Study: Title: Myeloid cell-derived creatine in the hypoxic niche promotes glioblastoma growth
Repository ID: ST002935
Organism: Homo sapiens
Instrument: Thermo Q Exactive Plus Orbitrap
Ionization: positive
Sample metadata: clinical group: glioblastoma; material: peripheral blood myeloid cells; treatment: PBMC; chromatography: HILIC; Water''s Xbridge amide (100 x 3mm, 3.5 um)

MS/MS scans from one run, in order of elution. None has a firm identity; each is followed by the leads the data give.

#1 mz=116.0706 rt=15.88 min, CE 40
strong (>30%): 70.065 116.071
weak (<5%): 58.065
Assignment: Likely Proline, O=C(O)C1CCCN1 or a close isomer (C5H9NO2, [M+H]+).
Assigned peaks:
116.071: C5H10NO2+ (precursor)
70.065: C4H8N+ (CH2O2 lost)
Ranked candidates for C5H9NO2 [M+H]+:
Proline, O=C(O)C1CCCN1, p=49%
none of these, p=51%

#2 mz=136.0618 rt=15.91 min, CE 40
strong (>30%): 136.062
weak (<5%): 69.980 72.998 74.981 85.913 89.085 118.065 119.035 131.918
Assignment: Ion formula probably C5H6N5+.

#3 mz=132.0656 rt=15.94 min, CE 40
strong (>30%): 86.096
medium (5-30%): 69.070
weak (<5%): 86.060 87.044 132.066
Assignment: Ion formula probably C5H10NO3+. The call may need more than this one scan. Much of the strong signal is not assigned to this ion. The spectrum may be mixed.

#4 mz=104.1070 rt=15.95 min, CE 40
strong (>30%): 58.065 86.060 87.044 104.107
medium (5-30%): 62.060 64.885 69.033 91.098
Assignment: Likely Choline, C[N+](C)(C)CCO or a close isomer (C5H14NO, [M]+). The spectrum may be mixed.

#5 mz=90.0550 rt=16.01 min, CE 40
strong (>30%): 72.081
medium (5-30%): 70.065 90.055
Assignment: The ion is C3H8NO2+. Much of the strong signal is not assigned to this ion.

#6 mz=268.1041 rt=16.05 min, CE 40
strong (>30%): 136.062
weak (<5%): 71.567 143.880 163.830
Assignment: The ion is C10H14N5O4+.
Assigned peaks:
136.062: C5H6N5+ (C5H8O4 lost)
Ranked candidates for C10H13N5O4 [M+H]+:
2-(hydroxymethyl)-5-(2-imino-1H-purin-9-yl)oxolane-3,4-diol, N=c1nc2c(c[nH]1)ncn2C1OC(CO)C(O)C1O, p=14%
Adenosine, Nc1ncnc2c1ncn2C1OC(CO)C(O)C1O, p=8%
2-(6-aminopurin-9-yl)oxane-3,4,5-triol, Nc1ncnc2c1ncn2C1OCC(O)C(O)C1O, p=4%
Nc1nncc2c1ncn2C1OC(CO)C(O)C1O, p=4%
none of these, p=70%

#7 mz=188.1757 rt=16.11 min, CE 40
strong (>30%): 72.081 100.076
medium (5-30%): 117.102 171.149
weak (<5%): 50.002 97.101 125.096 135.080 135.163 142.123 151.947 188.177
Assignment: Likely N1-Acetylspermidine, CC(=O)NCCCNCCCCN or a close isomer (C9H21N3O, [M+H]+).
Assigned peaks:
188.177: C9H22N3O+ (precursor)
171.149: C9H19N2O+ (NH3 lost)
142.123: C8H16NO+ (CH6N2 lost)
117.102: C5H13N2O+ (C4H9N lost)
100.076: C5H10NO+ (C4H12N2 lost)
72.081: C4H10N+ (C5H12N2O lost)
Ranked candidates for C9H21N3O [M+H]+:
N1-Acetylspermidine, CC(=O)NCCCNCCCCN, p=35%
none of these, p=65%

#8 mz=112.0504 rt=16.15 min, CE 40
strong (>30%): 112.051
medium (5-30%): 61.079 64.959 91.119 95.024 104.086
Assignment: Likely formula C4H5N3O ([M+H]+, ion C4H6N3O+). The spectrum may be mixed.

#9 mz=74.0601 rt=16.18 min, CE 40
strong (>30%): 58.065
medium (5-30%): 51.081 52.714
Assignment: The ion is C3H8NO+. This scan alone may not settle the call.

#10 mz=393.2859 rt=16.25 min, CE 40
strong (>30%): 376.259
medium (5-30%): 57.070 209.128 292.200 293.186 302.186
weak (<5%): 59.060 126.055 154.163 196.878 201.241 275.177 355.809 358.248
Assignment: [M+NH4]+ of C21H33N3O3; best candidate, uncertain: CC(C)(C)C(=O)Nc1cc(NC(=O)C(C)(C)C)cc(NC(=O)C(C)(C)C)c1.
Assigned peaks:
376.259: C21H34N3O3+ (NH3 lost)
293.186: C16H25N2O3+ (C5H12N2 lost)
209.128: C11H17N2O2+ (C10H20N2O lost)
57.070: C4H9+
Ranked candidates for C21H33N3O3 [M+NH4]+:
CC(C)(C)C(=O)Nc1cc(NC(=O)C(C)(C)C)cc(NC(=O)C(C)(C)C)c1, p=65%
N-[3,5-bis(2-methylbutanoylamino)phenyl]-2-methylbutanamide, CCC(C)C(=O)Nc1cc(NC(=O)C(C)CC)cc(NC(=O)C(C)CC)c1, p=5%
none of these, p=30%

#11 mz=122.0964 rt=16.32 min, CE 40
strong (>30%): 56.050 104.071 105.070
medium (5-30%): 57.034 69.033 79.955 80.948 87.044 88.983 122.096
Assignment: The ion is C8H12N+. The spectrum may be mixed.

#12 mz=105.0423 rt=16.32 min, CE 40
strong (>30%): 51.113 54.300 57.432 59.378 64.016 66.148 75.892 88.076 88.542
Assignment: Ion formula probably C4H6N2Na+. Much of the strong signal is not assigned to this ion.

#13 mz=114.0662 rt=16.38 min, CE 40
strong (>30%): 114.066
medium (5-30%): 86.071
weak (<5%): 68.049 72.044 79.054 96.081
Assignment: Likely formula C4H7N3O ([M+H]+, ion C4H8N3O+).
Assigned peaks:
114.066: C4H8N3O+ (precursor)
86.071: C3H8N3+ (CO lost)
72.044: C3H6NO+ (CH2N2 lost)
Ranked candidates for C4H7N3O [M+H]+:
Creatinine, Cn1cc(O)nc1N, p=14%
none of these, p=86%

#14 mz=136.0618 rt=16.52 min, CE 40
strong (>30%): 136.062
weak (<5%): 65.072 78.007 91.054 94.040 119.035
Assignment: The ion is C5H6N5+.

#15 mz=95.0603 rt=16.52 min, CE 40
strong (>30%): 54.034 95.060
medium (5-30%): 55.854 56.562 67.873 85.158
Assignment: The ion is C5H7N2+. This scan alone may not settle the call.
Assigned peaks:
95.060: C5H7N2+ (precursor)
54.034: C3H4N+ (C2H3N lost)

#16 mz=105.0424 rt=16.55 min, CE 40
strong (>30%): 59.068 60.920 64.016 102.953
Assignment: Ion formula probably C4H6N2Na+. Much of the strong signal is not assigned to this ion.

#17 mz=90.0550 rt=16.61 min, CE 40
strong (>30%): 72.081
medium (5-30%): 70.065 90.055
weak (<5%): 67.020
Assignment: The ion is C3H8NO2+. Much of the strong signal is not assigned to this ion.

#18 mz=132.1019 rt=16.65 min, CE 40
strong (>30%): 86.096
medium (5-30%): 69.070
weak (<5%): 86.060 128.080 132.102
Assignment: Tentatively Isoleucine, CCC(C)C(N)C(=O)O or a related isomer (C6H13NO2, [M+H]+).
Assigned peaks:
132.102: C6H14NO2+ (precursor)
86.096: C5H12N+ (CH2O2 lost)
69.070: C5H9+ (CH5NO2 lost)
Ranked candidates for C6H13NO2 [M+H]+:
Isoleucine, CCC(C)C(N)C(=O)O, p=53%
Leucine, CC(C)CC(N)C(=O)O, p=9%
Norleucine, CCCCC(N)C(=O)O, p=3%
none of these, p=35%

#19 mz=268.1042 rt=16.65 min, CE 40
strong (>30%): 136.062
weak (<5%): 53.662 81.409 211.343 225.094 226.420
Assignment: The ion is C10H14N5O4+.
Assigned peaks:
136.062: C5H6N5+ (C5H8O4 lost)
Ranked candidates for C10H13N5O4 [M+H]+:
2-(hydroxymethyl)-5-(2-imino-1H-purin-9-yl)oxolane-3,4-diol, N=c1nc2c(c[nH]1)ncn2C1OC(CO)C(O)C1O, p=14%
Adenosine, Nc1ncnc2c1ncn2C1OC(CO)C(O)C1O, p=8%
2-(6-aminopurin-9-yl)oxane-3,4,5-triol, Nc1ncnc2c1ncn2C1OCC(O)C(O)C1O, p=4%
none of these, p=74%

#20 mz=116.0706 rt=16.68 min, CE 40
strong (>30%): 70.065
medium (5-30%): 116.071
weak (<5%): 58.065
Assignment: Likely Proline, O=C(O)C1CCCN1 or a close isomer (C5H9NO2, [M+H]+). Likely class: Carboxylic acids and derivatives.
Assigned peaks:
116.071: C5H10NO2+ (precursor)
70.065: C4H8N+ (CH2O2 lost)
Ranked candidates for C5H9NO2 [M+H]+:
Proline, O=C(O)C1CCCN1, p=49%
none of these, p=51%

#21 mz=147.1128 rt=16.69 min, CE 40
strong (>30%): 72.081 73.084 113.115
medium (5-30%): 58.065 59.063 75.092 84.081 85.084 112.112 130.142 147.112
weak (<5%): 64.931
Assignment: The ion is C6H15N2O2+. Much of the strong signal is not assigned to this ion. The spectrum may be mixed.

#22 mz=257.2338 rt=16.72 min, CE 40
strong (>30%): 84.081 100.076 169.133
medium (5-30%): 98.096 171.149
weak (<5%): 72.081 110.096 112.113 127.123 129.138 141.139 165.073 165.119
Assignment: Likely formula C13H28N4O ([M+H]+, ion C13H29N4O+).
Assigned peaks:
171.149: C9H19N2O+ (C4H10N2 lost)
169.133: C9H17N2O+ (C4H12N2 lost)
100.076: C5H10NO+ (C8H19N3 lost)
98.096: C6H12N+ (C7H17N3O lost)
84.081: C5H10N+ (C8H19N3O lost)

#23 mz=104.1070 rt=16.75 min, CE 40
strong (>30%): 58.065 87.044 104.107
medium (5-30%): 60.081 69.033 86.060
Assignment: Likely Choline, C[N+](C)(C)CCO or a close isomer (C5H14NO, [M]+). The spectrum may be mixed.

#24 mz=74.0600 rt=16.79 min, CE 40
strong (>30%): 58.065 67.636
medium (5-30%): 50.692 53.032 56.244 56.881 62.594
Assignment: The ion is C3H8NO+. Much of the strong signal is not assigned to this ion. The spectrum may be mixed.

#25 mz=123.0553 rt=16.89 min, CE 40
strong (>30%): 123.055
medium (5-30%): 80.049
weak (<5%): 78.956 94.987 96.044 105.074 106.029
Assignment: Likely Nicotinamide, NC(=O)c1cccnc1 (C6H6N2O, [M+H]+). Likely class: Pyridines and derivatives.
Assigned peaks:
123.055: C6H7N2O+ (precursor)
106.029: C6H4NO+ (NH3 lost)
96.044: C5H6NO+ (HCN lost)
80.049: C5H6N+ (HNCO lost)
Ranked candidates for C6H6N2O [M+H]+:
Nicotinamide, NC(=O)c1cccnc1, p=86%
none of these, p=14%

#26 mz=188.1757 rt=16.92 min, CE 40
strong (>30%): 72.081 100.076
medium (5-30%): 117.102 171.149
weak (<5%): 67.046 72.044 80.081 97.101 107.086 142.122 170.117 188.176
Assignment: Likely N8-Acetylspermidine, CC(=O)NCCCCNCCCN or a close isomer (C9H21N3O, [M+H]+). Likely class: Carboximidic acids and derivatives.
Assigned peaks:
188.176: C9H22N3O+ (precursor)
171.149: C9H19N2O+ (NH3 lost)
142.122: C8H16NO+ (CH6N2 lost)
117.102: C5H13N2O+ (C4H9N lost)
100.076: C5H10NO+ (C4H12N2 lost)
97.101: C7H13+ (C2H9N3O lost)
72.081: C4H10N+ (C5H12N2O lost)
Ranked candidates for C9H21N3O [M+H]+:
N1-Acetylspermidine, CC(=O)NCCCNCCCCN, p=30%
N8-Acetylspermidine, CC(=O)NCCCCNCCCN, p=6%
none of these, p=64%

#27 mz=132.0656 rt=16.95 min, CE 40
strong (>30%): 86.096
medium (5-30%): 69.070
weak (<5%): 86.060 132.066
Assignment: Ion formula probably C5H10NO3+. The call may need more than this one scan. Much of the strong signal is not assigned to this ion. The spectrum may be mixed.

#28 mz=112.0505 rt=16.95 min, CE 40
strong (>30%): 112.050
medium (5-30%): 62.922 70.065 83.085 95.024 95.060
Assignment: Likely formula C4H5N3O ([M+H]+, ion C4H6N3O+). The spectrum may be mixed.

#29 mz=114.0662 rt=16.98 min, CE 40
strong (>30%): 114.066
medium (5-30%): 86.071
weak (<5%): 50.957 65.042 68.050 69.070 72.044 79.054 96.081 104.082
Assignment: Tentatively Creatinine, CN1CC(=O)NC1=N or a related isomer (C4H7N3O, [M+H]+).
Assigned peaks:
114.066: C4H8N3O+ (precursor)
86.071: C3H8N3+ (CO lost)
72.044: C3H6NO+ (CH2N2 lost)
Ranked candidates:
Creatinine, CN1CC(=O)NC1=N as [M+H]+, p=37%
Creatine, CN(CC(=O)O)C(=N)N as [M+H-H2O]+, p=7%
none of these, p=56%
